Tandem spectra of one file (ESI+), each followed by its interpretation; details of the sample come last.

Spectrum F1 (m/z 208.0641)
161.0744/117|159.0766/581|152.0543/126|151.0619/109
150.0588/1000 "C5H12NO2S+ (loss of C2H2O2)"|144.0657/318 "C6H10NO3+ (loss of CH4OS)"|133.0322/640 "C5H9O2S+ (loss of C2H5NO2)"|119.0164/139 "C4H7O2S+ (loss of C3H7NO2)"
114.0746/96|113.0711/991|104.0529/667 "C4H10NS+"|102.0550/180 "C4H8NO2+"
98.0601/106 "C5H8NO+"|86.0965/113 "C5H12N+"|72.0811/95 "C4H10N+"|68.0498/100 "C4H6N+"
61.0110/102 "C2H5S+"|56.0500/294 "C3H6N+"
Best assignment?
C7H14NO4S+; most likely C7H13NO4S as [M+H]+. No structure assigned. Class: Carboxylic acids and derivatives. Eluted at 21 s.
Chance of each structure for C7H13NO4S [M+H]+: 2-[(2-hydroxyacetyl)amino]-4-methylsulfanylbutanoic acid, CSCCC(NC(=O)CO)C(=O)O (in silico): 11% | other: 89%

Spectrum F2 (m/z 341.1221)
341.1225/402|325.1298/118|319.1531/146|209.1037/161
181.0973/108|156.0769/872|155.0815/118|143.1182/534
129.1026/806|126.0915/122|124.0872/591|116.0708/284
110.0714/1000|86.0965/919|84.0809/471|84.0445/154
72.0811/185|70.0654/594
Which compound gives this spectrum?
Fragments with one fitting formula: 156.0769 C6H10N3O2+, 155.0815 C7H11N2O2+, 143.1182 C7H15N2O+, 129.1026 C6H13N2O+, 126.0915 C7H12NO+, 124.0872 C6H10N3+, 116.0708 C5H10NO2+, 110.0714 C5H8N3+, 86.0965 C5H12N+, 84.0809 C5H10N+, 84.0445 C4H6NO+, 72.0811 C4H10N+, 70.0654 C4H8N+. Eluted at 25 s.

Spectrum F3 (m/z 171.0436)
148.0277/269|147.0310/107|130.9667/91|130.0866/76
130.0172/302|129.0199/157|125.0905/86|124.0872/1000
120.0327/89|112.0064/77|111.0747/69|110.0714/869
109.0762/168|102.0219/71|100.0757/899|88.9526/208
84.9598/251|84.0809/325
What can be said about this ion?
Fragments with one fitting formula: 110.0714 C5H8N3+. Eluted at 13 s.

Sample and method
Sample origin: Homo sapiens
Instrument: Q Exactive
Study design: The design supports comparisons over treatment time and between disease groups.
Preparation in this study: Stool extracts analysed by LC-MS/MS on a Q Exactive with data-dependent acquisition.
Material: feces
Time: week 2
Clinical group: inflammatory bowel disease
Data set: Untargeted Metabolomics Samples UCSD
Keywords: untargeted metabolomics, LCMS
